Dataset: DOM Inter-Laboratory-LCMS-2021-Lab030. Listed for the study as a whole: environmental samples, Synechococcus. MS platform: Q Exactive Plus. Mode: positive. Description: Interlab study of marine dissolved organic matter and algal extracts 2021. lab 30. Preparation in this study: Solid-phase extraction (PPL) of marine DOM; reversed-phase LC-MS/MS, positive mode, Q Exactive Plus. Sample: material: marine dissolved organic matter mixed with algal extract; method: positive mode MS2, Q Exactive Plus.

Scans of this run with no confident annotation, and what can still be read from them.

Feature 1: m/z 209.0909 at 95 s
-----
    113.0590 [9999] = C6H9O2+ (C4H4N2O lost)
    209.0916 [8798] = precursor
    141.0902 [8158] = C8H13O2+ (C2N2O lost)
    94.0646 [7607] = C6H8N+
    192.0644 [5458] = C10H10NO3+ (NH3 lost)
    146.0592 [4397] = C9H8NO+ (CH5NO2 lost)
    136.0750 [3706] = C8H10NO+ (C2H3NO2 lost)
    174.0540 [2627] = C10H8NO2+ (H2O + NH3 lost)
    95.0850 [2412] = C7H11+
    150.0542 [2279] = C8H8NO2+ (C2H5NO lost)
-----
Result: Likely Kynurenine, Nc1ccccc1C(=O)CC(N)C(=O)O or a close isomer (C10H12N2O3, [M+H]+). (p = 0.85).
Candidates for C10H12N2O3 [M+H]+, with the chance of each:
- Kynurenine, Nc1ccccc1C(=O)CC(N)C(=O)O: 0.18
- not listed: 0.82

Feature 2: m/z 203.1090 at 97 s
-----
    113.0590 [9999] = C6H9O2+ (C4H10S lost)
    141.0902 [7572] = C8H13O2+ (C2H6S lost)
    203.1079 [5732] = precursor
    95.0850 [2561] = C7H11+
    123.0797 [1681] = C8H11O+ (C2H8OS lost)
    95.0486 [1539] = C6H7O+
    85.0643 [1349] = C5H9O+
    81.0694 [1225] = C6H9+
    57.0335 [714] = C3H5O+
    84.0439 [647]
-----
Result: Likely formula C10H19O2S ([M]+, ion C10H19O2S+). (p = 0.86)

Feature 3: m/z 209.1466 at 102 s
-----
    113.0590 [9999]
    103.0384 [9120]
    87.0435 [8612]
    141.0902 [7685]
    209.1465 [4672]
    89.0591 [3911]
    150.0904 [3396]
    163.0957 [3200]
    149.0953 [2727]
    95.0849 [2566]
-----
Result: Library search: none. No formula scored well.

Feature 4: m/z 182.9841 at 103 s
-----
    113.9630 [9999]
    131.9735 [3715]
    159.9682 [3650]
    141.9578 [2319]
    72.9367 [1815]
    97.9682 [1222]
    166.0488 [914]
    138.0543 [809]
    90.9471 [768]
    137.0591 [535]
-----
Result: Reads as inorganic or metal-containing ion. (p = 0.80)

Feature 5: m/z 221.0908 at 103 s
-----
    175.0856 [9999] = C10H11N2O+ (CH2O2 lost)
    221.0917 [4694] = precursor
    158.0591 [2458] = C10H8NO+ (CH5NO2 lost)
    203.0807 [1105] = C11H11N2O2+ (H2O lost)
    130.0644 [1089] = C9H8N+ (C2H5NO3 lost)
    157.0751 [699] = C10H9N2+ (CH2O2 + H2O lost)
    132.0437 [604] = C8H6NO+ (C3H7NO2 lost)
    204.0646 [421] = C11H10NO3+ (NH3 lost)
    203.1165 [410]
-----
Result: Tentatively Oxindolylalanine, NC(CC1C(=O)Nc2ccccc21)C(=O)O (C11H12N2O3, [M+H]+). Likely class: Indoles and derivatives. (p = 0.63).
Candidates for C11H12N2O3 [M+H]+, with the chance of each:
- Oxindolylalanine, NC(CC1C(=O)Nc2ccccc21)C(=O)O: 0.63
- O=C(O)C1CC2c3ccccc3NOC2N1: 0.04
- 2-(3-amino-2-oxo-3,4-dihydro-1H-quinolin-4-yl)acetic acid, NC1C(=O)Nc2ccccc2C1CC(=O)O: 0.04
- O=C(O)C1CC2(O)c3ccccc3NC2N1: 0.03
- not listed: 0.26

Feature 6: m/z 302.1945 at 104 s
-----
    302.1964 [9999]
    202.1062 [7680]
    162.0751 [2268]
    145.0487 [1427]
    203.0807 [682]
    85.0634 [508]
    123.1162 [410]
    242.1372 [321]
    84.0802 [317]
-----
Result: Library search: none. Ranked ion formulas (unconfirmed): C15H28NO5+, score 0.58. The first would be C15H27NO5 as [M+H]+. Under C15H28NO5+: assigned ions: 242.1372 C12H20NO4+, 202.1062 C9H16NO4+, 162.0751 C6H12NO4+, 145.0487 C6H9O4+, 123.1162 C9H15+, 85.0634 C5H9O+, 84.0802 C5H10N+.

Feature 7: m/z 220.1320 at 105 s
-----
    220.1313 [9999] = precursor
    175.0856 [2773]
    112.0750 [1199] = C6H10NO+
    158.0591 [718] = C10H8NO+ (C3H10O lost)
    156.1009 [528] = C8H14NO2+ (C5H4 lost)
    132.1012 [462] = C6H14NO2+ (C7H4 lost)
    90.0544 [445] = C3H8NO2+
    170.0802 [411]
    101.0591 [389] = C5H9O2+
    203.0793 [360]
-----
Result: Likely formula C13H17NO2 ([M+H]+, ion C13H18NO2+). (p = 0.78)

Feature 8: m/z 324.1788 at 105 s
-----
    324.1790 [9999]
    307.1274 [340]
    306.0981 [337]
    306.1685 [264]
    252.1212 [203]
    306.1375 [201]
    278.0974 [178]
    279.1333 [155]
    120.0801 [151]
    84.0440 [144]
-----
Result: Ion formula probably C17H26NO5+. This spectrum alone may not be enough to confirm it.

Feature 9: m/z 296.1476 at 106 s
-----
    296.1481 [9999] = precursor
    88.0387 [1215] = C3H6NO2+
    238.1059 [713] = C12H16NO4+ (C3H6O lost)
    236.1272 [704] = C13H18NO3+ (C2H4O2 lost)
    148.0416 [611]
    278.1012 [570]
    178.0851 [414] = C10H12NO2+
    252.1118 [313]
    278.1385 [301]
    127.0381 [269] = C6H7O3+
-----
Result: Ion formula probably C15H22NO5+. (p = 0.79)

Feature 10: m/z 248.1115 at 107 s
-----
    216.0855 [9999] = C9H14NO5+ (CH4O lost)
    157.0487 [5636] = C7H9O4+ (C3H9NO2 lost)
    174.0753 [4869] = C7H12NO4+ (C3H6O2 lost)
    132.0649 [2395] = C5H10NO3+
    156.0646 [2361] = C7H10NO3+ (C3H8O3 lost)
    189.0750 [2134] = C8H13O5+ (C2H5NO lost)
    129.0539 [1979] = C6H9O3+
    230.1172 [1832]
    100.0387 [1805] = C4H6NO2+
    142.0491 [1759] = C6H8NO3+
-----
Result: Likely formula C10H17NO6 ([M+H]+, ion C10H18NO6+). Likely class: Carboxylic acids and derivatives. (p = 0.82)

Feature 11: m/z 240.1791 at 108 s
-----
    195.1217 [9999] = C8H19O5+ (C2H7N lost)
    89.0591 [5078] = C4H9O2+
    133.0852 [2656]
    107.0697 [591] = C4H11O3+ (*OCCOCCO)
    177.1113 [573] = C8H17O4+ (C2H9NO lost)
    179.0694 [507]
    151.0954 [449] = C6H15O4+ (*OCCOCCOCCO)
-----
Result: [M+NH4]+ of C10H22O5, probably 3,6,9,12-Tetraoxatetradecan-1-ol, CCOCCOCCOCCOCCO. Likely class: Organooxygen compounds. (p = 0.72).
Candidates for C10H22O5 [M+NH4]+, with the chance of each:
- 3,6,9,12-Tetraoxatetradecan-1-ol, CCOCCOCCOCCOCCO: 0.72
- not listed: 0.28

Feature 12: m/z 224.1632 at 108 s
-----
    224.1627 [9999] = precursor
    165.0537 [1684]
    93.0694 [918] = C7H9+
    121.0641 [762] = C8H9O+
    206.1155 [660]
    206.0785 [590]
    206.1525 [542] = C13H20NO+ (H2O lost)
    58.0651 [405] = C3H8N+
    79.0537 [323] = C6H7+
    110.0959 [283] = C7H12N+
-----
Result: Ion formula probably C13H22NO2+. This spectrum alone may not be enough to confirm it. (p = 0.73)

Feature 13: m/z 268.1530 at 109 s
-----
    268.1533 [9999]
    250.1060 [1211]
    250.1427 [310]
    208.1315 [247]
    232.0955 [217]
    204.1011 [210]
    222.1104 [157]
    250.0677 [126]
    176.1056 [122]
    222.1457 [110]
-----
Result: The ion is C14H22NO4+.

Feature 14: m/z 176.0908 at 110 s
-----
    159.0643 [9999] = C7H11O4+ (NH3 lost)
    113.0590 [6025] = C6H9O2+ (CH5NO2 lost)
    125.0018 [4416]
    141.0539 [3806] = C7H9O3+ (H2O + NH3 lost)
    123.0433 [2317] = C7H7O2+ (2 H2O + NH3 lost)
    106.9914 [1891]
    158.0020 [1167]
    71.0487 [829] = C4H7O+
    128.9501 [756]
    146.9606 [699]
-----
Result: Likely formula C7H10O4 ([M+NH4]+, ion C7H14NO4+). (p = 0.88)

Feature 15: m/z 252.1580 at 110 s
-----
    252.1588 [9999] = precursor
    234.1109 [1374]
    136.0750 [1171] = C8H10NO+
    234.0747 [453]
    234.1468 [380] = C14H20NO2+ (H2O lost)
    155.1169 [331]
    138.0906 [235] = C8H12NO+
    206.0801 [213]
    206.1156 [201] = C12H16NO2+ (C2H6O lost)
    98.0596 [200] = C5H8NO+
-----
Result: The ion is C14H22NO3+. Another ion of the same compound would help confirm this. (p = 0.94)

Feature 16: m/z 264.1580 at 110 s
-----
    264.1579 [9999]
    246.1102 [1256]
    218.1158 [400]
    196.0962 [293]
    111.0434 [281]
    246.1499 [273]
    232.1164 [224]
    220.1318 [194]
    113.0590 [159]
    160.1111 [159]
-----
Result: Ion formula probably C15H22NO3+.

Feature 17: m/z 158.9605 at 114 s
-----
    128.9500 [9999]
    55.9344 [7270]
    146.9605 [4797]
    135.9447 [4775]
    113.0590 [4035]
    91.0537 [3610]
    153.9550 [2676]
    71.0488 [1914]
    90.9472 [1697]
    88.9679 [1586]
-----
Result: Reads as inorganic or metal-containing ion. (p = 0.80)

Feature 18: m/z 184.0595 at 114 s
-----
    170.0438 [9999] = C7H8NO4+ (CH2 lost)
    142.0491 [6132] = C6H8NO3+ (C2H2O lost)
    184.0593 [3479] = precursor
    117.9790 [2871]
    152.1061 [2278]
    102.0908 [1958]
    138.1269 [1599]
    142.0855 [1489]
    116.9712 [1373]
    124.0750 [1312]
-----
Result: Ion formula probably C8H10NO4+. This spectrum alone may not be enough to confirm it. (p = 0.78).
Candidates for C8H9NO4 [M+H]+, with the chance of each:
- methyl 5-(dihydroxymethyl)pyridine-2-carboxylate, COC(=O)c1ccc(C(O)O)cn1: 0.12
- not listed: 0.88

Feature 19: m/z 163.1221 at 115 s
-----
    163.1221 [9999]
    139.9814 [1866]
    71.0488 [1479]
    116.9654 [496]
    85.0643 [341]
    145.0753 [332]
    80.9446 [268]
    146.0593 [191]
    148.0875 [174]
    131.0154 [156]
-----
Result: Ion formula probably C10H15N2+. Another ion of the same compound would help confirm this.

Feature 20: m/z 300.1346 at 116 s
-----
    300.1339 [9999] = precursor
    179.1169 [1781]
    282.1237 [1774] = C15H21ClNO2+ (H2O lost)
    264.1579 [372] = C15H22NO3+ (HCl lost)
    246.1475 [283] = C15H20NO2+ (H3ClO lost)
    240.1574 [279] = C13H22NO3+ (C2HCl lost)
    162.0902 [217] = C10H12NO+
    89.0592 [198]
    257.1634 [185]
    282.0957 [142]
-----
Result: Ion formula probably C15H23ClNO3+. This scan alone may not settle the call. (p = 0.88)

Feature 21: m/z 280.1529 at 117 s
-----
    280.1539 [9999] = precursor
    262.1030 [589]
    88.0388 [424] = C3H6NO2+
    262.1429 [288] = C15H20NO3+ (H2O lost)
    234.1100 [211]
    220.1322 [182] = C13H18NO2+ (C2H4O2 lost)
    116.0697 [161] = C5H10NO2+
    216.1024 [150]
    176.0689 [150] = C10H10NO2+
    234.1466 [149] = C14H20NO2+ (CH2O2 lost)
-----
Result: Ion formula probably C15H22NO4+. (p = 0.80)

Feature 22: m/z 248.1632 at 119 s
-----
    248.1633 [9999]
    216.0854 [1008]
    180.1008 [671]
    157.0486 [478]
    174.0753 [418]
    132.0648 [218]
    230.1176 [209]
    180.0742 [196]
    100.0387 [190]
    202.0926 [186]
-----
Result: Ion formula probably C15H22NO2+. Another ion of the same compound would help confirm this.

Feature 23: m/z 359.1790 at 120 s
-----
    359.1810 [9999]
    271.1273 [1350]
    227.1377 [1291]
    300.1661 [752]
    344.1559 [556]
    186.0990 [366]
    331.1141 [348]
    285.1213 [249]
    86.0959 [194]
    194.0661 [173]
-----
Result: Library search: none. Ranked ion formulas (unconfirmed): C16H27N2O7+, score 0.23. Neutral losses: C5H8O4 to 227.1377. Fragments with one fitting formula: 86.0959 C5H12N+.

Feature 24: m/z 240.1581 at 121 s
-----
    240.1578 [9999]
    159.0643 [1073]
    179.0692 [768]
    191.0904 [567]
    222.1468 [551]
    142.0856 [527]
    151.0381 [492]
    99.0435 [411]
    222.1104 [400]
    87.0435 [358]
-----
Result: Ion formula probably C13H22NO3+. This scan alone may not settle the call.

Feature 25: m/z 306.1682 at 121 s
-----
    306.1687 [9999] = precursor
    96.0802 [308] = C6H10N+
    274.1444 [295]
    130.0855 [202] = C6H12NO2+
    116.0699 [195] = C5H10NO2+
    289.1186 [185]
    288.1245 [152]
    87.0436 [108] = C4H7O2+
    98.0596 [105] = C5H8NO+
    58.0651 [104] = C3H8N+
-----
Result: Likely formula C17H23NO4 ([M+H]+, ion C17H24NO4+). (p = 0.77)

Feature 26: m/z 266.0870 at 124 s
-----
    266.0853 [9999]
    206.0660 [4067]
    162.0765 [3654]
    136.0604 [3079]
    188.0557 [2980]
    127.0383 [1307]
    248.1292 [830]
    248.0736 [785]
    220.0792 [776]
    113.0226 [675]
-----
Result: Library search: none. No formula scored well. Neutral losses: C2H4O2 to 206.0660. Fragments with one fitting formula: 162.0765 C7H8N5+, 127.0383 C6H7O3+, 113.0226 C5H5O3+.

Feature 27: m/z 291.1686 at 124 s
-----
    291.1700 [9999] = precursor
    273.1581 [8720] = C16H21N2O2+ (H2O lost)
    273.1229 [1287]
    205.0964 [1001] = C11H13N2O2+ (C5H10O lost)
    206.1034 [777]
    138.0543 [669] = C7H8NO2+
    139.0577 [467]
    247.1418 [402] = C14H19N2O2+ (C2H4O lost)
    245.1292 [398]
    58.0651 [375] = C3H8N+
-----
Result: Likely formula C16H22N2O3 ([M+H]+, ion C16H23N2O3+). (p = 0.78)

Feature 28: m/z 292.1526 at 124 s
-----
    292.1531 [9999] = precursor
    247.0944 [538] = C14H15O4+ (C2H7N lost)
    274.1618 [355]
    274.1068 [304]
    274.1408 [260]
    246.1100 [140]
    275.1043 [138]
    259.1283 [129]
    275.1341 [125]
    285.1433 [109]
-----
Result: Ion formula probably C16H22NO4+. (p = 0.72)

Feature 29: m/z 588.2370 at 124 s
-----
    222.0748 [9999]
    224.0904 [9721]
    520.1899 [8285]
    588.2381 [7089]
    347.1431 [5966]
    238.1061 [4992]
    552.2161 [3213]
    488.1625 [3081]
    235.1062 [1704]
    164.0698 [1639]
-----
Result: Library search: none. Ranked ion formulas (unconfirmed): C25H38N3O13+, score 0.20. Neutral losses: 2 H2O to 552.2161.

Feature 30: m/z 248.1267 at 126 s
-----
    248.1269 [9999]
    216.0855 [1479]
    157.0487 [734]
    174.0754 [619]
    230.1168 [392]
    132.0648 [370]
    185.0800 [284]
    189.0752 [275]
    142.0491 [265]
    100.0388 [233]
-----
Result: Ion formula probably C14H18NO3+.

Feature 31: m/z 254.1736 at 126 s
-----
    254.1737 [9999] = precursor
    168.1373 [853] = C10H18NO+ (C4H6O2 lost)
    236.1626 [760] = C14H22NO2+ (H2O lost)
    236.0898 [625]
    151.0494 [497]
    87.0436 [241] = C4H7O2+
    236.1273 [238]
    237.1219 [208]
    208.0952 [206]
    180.1369 [190] = C11H18NO+ (C3H6O2 lost)
-----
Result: Ion formula probably C14H24NO3+. (p = 0.89)

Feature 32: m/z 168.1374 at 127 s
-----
    168.1371 [9999] = precursor
    111.0798 [1348] = C7H11O+ (C3H7N lost)
    150.0541 [801]
    150.0904 [639]
    84.9592 [513]
    126.0544 [424]
    151.1219 [416]
    136.0751 [318]
    140.0698 [311]
    94.0646 [303] = C6H8N+ (C4H10O lost)
-----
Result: Likely formula C10H17NO ([M+H]+, ion C10H18NO+). (p = 0.71).
Candidates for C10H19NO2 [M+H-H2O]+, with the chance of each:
- Atagabalin, CC1CC(CN)(CC(=O)O)CC1C: 0.16
- not listed: 0.84

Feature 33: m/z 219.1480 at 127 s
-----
    219.1478 [9999] = precursor
    160.0747 [2861] = C10H10NO+ (C3H9N lost)
    97.0642 [778] = C6H9O+
    125.0590 [576]
    129.0539 [486]
    157.0850 [392]
    59.0490 [278] = C3H7O+
    60.0807 [258] = C3H10N+
    132.0800 [190] = C9H10N+ (C4H9NO lost)
    127.0745 [186]
-----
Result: Likely formula C13H18N2O ([M+H]+, ion C13H19N2O+). (p = 0.78)

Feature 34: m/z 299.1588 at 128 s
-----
    299.1589 [9999] = precursor
    255.0960 [1593] = C11H15N2O5+ (C3H8 lost)
    284.1351 [820] = C13H20N2O5+•
    281.1915 [574]
    185.0909 [541] = C8H13N2O3+
    187.1152 [532]
    281.1488 [485] = C14H21N2O4+ (H2O lost)
    281.1102 [484]
    253.1168 [446] = C12H17N2O4+ (C2H6O lost)
    282.0955 [368]
-----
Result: Likely formula C14H22N2O5 ([M+H]+, ion C14H23N2O5+). (p = 0.79)
